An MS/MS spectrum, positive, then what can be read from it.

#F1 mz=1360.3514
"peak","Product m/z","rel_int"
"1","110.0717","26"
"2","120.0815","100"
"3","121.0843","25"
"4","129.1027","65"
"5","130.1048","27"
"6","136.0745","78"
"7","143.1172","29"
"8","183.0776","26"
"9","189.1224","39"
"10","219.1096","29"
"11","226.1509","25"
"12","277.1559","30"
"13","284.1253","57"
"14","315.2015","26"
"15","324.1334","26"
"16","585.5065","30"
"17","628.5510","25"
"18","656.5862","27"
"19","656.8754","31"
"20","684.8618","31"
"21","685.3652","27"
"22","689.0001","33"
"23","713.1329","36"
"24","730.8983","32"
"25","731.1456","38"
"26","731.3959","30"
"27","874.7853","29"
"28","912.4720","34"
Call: Unknown. Eluted at 414 s.

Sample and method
Organism or sample type: Homo sapiens
MS platform: maXis
Study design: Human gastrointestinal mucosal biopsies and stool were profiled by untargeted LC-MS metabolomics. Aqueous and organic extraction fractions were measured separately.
Method: aqueous extract, maXis
Material: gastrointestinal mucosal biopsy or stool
Dataset: Human dataset
